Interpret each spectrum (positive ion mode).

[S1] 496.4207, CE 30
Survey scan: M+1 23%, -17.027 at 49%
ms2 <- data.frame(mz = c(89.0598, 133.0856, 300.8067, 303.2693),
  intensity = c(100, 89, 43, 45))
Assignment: Best ion formula, uncertain: C26H58NO7+. RT = 837 s.
Chance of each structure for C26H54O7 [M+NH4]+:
3,6,9,12,15,18-Hexaoxadotriacontan-1-ol, CCCCCCCCCCCCCCOCCOCCOCCOCCOCCOCCO 0.18
other 0.82

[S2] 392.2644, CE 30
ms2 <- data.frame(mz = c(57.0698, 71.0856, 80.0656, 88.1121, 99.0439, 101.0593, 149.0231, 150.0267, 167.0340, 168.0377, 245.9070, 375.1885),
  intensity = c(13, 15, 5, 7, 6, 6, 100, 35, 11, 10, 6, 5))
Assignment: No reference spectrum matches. No confident formula. Fragments with one fitting formula: 101.0593 C5H9O2+, 99.0439 C5H7O2+, 88.1121 C5H14N+, 71.0856 C5H11+, 57.0698 C4H9+. The spectrum may be mixed. RT = 837 s

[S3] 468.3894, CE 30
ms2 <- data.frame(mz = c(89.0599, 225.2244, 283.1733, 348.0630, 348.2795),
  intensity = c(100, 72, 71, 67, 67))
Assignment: Best ion formula, uncertain: C24H54NO7+. A better scan would help confirm this. Some main peaks are unassigned, so the spectrum may be mixed. The spectrum may be mixed. RT = 837 s

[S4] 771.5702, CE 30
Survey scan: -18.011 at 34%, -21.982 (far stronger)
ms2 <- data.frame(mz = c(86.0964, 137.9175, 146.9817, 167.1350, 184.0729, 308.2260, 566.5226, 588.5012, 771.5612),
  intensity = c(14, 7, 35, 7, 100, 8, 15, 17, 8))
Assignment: Best ion formula, uncertain: C43H81NO8P+. RT = 837 s

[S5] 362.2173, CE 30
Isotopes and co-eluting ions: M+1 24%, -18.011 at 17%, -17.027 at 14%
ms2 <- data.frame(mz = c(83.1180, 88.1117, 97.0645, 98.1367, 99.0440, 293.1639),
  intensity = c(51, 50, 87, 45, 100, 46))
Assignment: Best ion formula, uncertain: C17H32NO7+. A better scan would help confirm this. RT = 838 s.
Assigned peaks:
m/z 99.0440 C5H7O2+
m/z 97.0645 C6H9O+

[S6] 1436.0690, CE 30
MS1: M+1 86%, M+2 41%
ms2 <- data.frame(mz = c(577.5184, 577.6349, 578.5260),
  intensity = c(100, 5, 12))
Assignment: Best ion formula, uncertain: C78H153N2O16P2+. This ion alone may not settle the call. Some main peaks are unassigned, so the spectrum may be mixed. RT = 838 s

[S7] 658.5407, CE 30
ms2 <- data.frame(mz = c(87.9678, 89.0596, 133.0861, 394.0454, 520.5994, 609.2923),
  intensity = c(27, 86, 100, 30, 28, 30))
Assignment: Best ion formula, uncertain: C41H72NO5+. A better scan would help confirm this. The spectrum may be mixed. RT = 838 s

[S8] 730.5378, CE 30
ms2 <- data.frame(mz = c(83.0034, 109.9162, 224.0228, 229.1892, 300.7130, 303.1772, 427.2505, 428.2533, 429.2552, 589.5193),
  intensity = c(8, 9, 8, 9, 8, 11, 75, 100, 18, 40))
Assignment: Best ion formula, uncertain: C40H77NO8P+. Likely class: Glycerophospholipids. A better scan would help confirm this. The spectrum may be mixed. RT = 838 s.
Assigned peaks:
m/z 589.5193 C38H69O4+

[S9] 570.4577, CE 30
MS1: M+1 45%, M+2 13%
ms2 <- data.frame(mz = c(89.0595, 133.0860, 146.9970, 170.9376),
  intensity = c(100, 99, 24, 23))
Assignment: Ion C29H64NO9+, likely [M+NH4]+ of C29H60O9; structure open. Likely class: Organooxygen compounds. A better scan would help confirm this. RT = 838 s.
Assigned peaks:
m/z 133.0860 C6H13O3+
m/z 89.0595 C4H9O2+
Chance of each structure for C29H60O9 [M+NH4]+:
CCCCCCCCCCCCCOCCOCCOCCOCCOCCOCCOCCOCCO 0.29
CC(C)CCCCCCCCCCOCCOCCOCCOCCOCCOCCOCCOCCO 0.04
CCCCCCCCCCCCOCC(C)OCCOCCOCCOCCOCCOCCOCCO 0.03
other 0.64

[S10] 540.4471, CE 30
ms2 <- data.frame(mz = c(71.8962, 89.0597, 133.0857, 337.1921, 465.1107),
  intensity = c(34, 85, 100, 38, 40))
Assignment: Best ion formula, uncertain: C28H62NO8+. The spectrum may be mixed. RT = 838 s.
Chance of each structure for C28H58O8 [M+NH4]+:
CCCCCCCCCCCCCCOCCOCCOCCOCCOCCOCCOCCO 0.26
other 0.74

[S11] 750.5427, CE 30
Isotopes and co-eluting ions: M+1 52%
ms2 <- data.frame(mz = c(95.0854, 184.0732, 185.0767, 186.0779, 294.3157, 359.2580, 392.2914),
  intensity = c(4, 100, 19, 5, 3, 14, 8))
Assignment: Best ion formula, uncertain: C43H77NO7P+. Likely class: Glycerophospholipids. RT = 839 s.
Assigned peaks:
m/z 392.2914 C20H43NO4P+
m/z 359.2580 C23H35O3+
m/z 184.0732 C5H15NO4P+
m/z 95.0854 C7H11+

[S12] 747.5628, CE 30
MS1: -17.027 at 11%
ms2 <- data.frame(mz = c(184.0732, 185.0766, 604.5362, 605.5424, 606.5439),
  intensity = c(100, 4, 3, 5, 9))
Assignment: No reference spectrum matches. Candidate ion formulas, none certain: C40H80N2O8P+ (95% of fragment height). RT = 839 s

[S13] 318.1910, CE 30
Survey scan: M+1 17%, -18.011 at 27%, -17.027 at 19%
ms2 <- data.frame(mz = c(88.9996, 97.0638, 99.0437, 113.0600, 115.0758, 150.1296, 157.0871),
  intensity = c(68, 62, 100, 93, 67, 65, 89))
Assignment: Ion C15H28NO6+, likely [M+NH4]+ of C15H24O6; structure open. RT = 839 s.
Assigned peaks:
m/z 115.0758 C6H11O2+
m/z 113.0600 C6H9O2+
m/z 99.0437 C5H7O2+
m/z 97.0638 C6H9O+

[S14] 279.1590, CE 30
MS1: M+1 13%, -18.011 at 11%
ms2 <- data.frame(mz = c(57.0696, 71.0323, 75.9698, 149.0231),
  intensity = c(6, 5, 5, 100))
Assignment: Ion C16H23O4+, likely [M+H]+ of C16H22O4; structure open. Likely class: Benzene and substituted derivatives. RT = 839 s.
Assigned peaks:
m/z 149.0231 C8H5O3+
m/z 57.0696 C4H9+
Chance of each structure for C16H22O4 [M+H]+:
Dibutyl phthalate, CCCCOC(=O)c1ccccc1C(=O)OCCCC 0.30
Diisobutyl phthalate, CC(C)COC(=O)c1ccccc1C(=O)OCC(C)C 0.19
MEHP, CCCCC(CC)COC(=O)c1ccccc1C(=O)O 0.04
Octyl hydrogen phthalate, CCCCCCCCOC(=O)c1ccccc1C(=O)O 0.04
other 0.43

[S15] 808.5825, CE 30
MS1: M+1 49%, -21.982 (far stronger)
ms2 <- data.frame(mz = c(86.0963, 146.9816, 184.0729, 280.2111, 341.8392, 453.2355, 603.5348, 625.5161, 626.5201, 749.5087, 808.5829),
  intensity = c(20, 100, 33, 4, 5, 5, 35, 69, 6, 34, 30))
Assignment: Ion C44H84NNaO8P+, likely [M+Na]+ of C44H84NO8P; structure open. Likely class: Glycerophospholipids. RT = 839 s.
Assigned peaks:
m/z 808.5829 C44H84NNaO8P+ (precursor)
m/z 749.5087 C41H75NaO8P+ loss of C3H9N
m/z 603.5348 C39H71O4+
m/z 453.2355 C22H39NaO6P+
m/z 280.2111 C13H30NO5+
m/z 146.9816 C2H5NaO4P+
m/z 86.0963 C5H12N+

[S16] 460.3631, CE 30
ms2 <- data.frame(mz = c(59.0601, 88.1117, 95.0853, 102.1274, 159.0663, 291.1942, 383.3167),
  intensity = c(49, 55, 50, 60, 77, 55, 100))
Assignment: Best ion formula, uncertain: C25H50NO6+. The spectrum may be mixed. RT = 839 s

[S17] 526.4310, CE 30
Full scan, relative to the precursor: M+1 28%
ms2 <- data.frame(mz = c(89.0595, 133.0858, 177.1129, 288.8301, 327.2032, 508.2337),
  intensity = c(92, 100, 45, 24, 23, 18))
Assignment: Ion C27H60NO8+, likely [M+NH4]+ of C27H56O8; structure open. A better scan would help confirm this. RT = 839 s.
Chance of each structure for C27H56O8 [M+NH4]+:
CCCCCCCCCCCCCOCCOCCOCCOCCOCCOCCOCCO 0.21
CCCCCCCCCCCC(C)OCCOCCOCCOCCOCCOCCOCCO (in silico) 0.05
other 0.74

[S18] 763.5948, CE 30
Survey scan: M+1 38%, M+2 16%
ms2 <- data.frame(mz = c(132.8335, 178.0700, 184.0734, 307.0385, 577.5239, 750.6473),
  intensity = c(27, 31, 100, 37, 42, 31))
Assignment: A weak lead: PC 33:1, C41H80NO8P, [M+NH4]+. RT = 840 s

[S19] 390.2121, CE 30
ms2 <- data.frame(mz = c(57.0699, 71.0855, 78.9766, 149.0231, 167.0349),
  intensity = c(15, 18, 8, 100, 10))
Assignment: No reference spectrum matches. No confident formula. Fragments with one fitting formula: 71.0855 C5H11+, 57.0699 C4H9+. The spectrum may be mixed. RT = 840 s

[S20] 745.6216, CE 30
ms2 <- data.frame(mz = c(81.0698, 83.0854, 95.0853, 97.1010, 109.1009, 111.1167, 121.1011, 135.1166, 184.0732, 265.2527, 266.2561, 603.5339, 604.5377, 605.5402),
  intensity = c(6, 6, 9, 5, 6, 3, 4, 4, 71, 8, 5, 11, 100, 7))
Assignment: Best ion formula, uncertain: C42H86N2O6P+. The spectrum may be mixed. RT = 841 s

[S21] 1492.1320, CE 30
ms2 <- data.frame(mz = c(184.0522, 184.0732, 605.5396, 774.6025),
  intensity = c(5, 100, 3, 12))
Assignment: A weak lead: PC 33:1, C41H80NO8P, [2M+H]+. This ion alone may not settle the call. RT = 841 s.
Assigned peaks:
m/z 184.0732 C5H15NO4P+

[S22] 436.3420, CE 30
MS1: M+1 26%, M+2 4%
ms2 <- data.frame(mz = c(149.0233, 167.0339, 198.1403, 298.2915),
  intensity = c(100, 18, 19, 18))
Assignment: Best ion formula, uncertain: C26H46NO4+. Likely class: Benzene and substituted derivatives. RT = 841 s.
Assigned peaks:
m/z 198.1403 C15H18+•
m/z 167.0339 C8H7O4+
m/z 149.0233 C8H5O3+
Chance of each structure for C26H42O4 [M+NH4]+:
Dinonyl phthalate, CCCCCCCCCOC(=O)c1ccccc1C(=O)OCCCCCCCCC 0.14
2-octadecoxycarbonylbenzoic acid, CCCCCCCCCCCCCCCCCCOC(=O)c1ccccc1C(=O)O 0.05
Octyl decyl phthalate, CCCCCCCCCCOC(=O)c1ccccc1C(=O)OCCCCCCCC 0.03
other 0.78

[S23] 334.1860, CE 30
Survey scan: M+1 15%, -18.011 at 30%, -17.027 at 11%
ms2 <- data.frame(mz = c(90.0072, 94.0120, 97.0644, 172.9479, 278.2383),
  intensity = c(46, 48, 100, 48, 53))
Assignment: Best ion formula, uncertain: C15H28NO7+. A better scan would help confirm this. RT = 841 s

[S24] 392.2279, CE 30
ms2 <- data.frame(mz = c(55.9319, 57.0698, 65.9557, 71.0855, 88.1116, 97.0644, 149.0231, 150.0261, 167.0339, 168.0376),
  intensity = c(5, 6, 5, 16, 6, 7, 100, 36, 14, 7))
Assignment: Best ion formula, uncertain: C18H34NO8+. The call may need more than this one scan. The spectrum may be mixed. RT = 841 s.
Assigned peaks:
m/z 167.0339 C8H7O4+
m/z 149.0231 C8H5O3+
m/z 97.0644 C6H9O+
m/z 71.0855 C5H11+
m/z 57.0698 C4H9+

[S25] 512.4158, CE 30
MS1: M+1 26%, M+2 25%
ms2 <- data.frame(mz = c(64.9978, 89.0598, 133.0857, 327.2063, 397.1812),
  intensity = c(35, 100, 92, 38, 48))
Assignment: Ion C26H58NO8+, likely [M+NH4]+ of C26H54O8; structure open. Likely class: Organooxygen compounds. RT = 841 s.
Assigned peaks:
m/z 133.0857 C6H13O3+
m/z 89.0598 C4H9O2+
Chance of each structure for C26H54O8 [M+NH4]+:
Dodecylheptaglycol, CCCCCCCCCCCCOCCOCCOCCOCCOCCOCCOCCO 0.30
CCCCCCOCCOCCOCCOCCOCCOCCOCCOCCCCCC 0.08
CCCCCCCOCCOCCOCCOCCOCCOCCOCCOCCCCC 0.06
other 0.56

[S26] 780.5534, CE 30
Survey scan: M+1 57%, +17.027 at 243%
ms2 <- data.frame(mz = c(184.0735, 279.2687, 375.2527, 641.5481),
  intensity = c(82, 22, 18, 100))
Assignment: Ion C44H79NO8P+, likely [M+H]+ of C44H78NO8P; structure open. Likely class: Glycerophospholipids. RT = 841 s.
Assigned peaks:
m/z 641.5481 C42H73O4+
m/z 375.2527 C23H35O4+
m/z 184.0735 C5H15NO4P+

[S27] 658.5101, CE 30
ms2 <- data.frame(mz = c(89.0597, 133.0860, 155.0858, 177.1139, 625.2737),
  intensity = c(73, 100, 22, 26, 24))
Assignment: Best ion formula, uncertain: C33H72NO11+. The spectrum may be mixed. RT = 842 s.
Assigned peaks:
m/z 177.1139 C11H15NO+•
m/z 155.0858 C12H11+
m/z 133.0860 C6H13O3+
m/z 89.0597 C4H9O2+

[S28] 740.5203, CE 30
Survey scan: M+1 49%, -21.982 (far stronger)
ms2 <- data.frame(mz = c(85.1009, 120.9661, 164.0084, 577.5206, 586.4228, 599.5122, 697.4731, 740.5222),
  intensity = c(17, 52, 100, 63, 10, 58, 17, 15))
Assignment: Best ion formula, uncertain: C39H76NNaO8P+. A better scan would help confirm this. RT = 842 s.
Assigned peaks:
m/z 740.5222 C39H76NNaO8P+ (precursor)
m/z 599.5122 C34H73NaO4P+
m/z 586.4228 C32H61NO6P+
m/z 164.0084 C2H8NNaO4P+
m/z 85.1009 C6H13+

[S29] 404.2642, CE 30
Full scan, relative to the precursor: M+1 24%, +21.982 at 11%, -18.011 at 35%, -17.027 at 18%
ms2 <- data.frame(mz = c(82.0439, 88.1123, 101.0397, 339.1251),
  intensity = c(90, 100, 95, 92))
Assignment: Best ion formula, uncertain: C20H38NO7+. This ion alone may not settle the call. RT = 842 s

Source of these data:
Source: Caenorhabditis elegans
Mass spectrometer: Thermo Orbitrap ID-X Tribrid
Medium: NGM plates with OP50, 51 mM NaCl
Genotype: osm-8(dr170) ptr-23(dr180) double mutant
Material: whole worms (day 1 adults)
Time: day 1 adult
Method: positive mode lipidomics, C18
Run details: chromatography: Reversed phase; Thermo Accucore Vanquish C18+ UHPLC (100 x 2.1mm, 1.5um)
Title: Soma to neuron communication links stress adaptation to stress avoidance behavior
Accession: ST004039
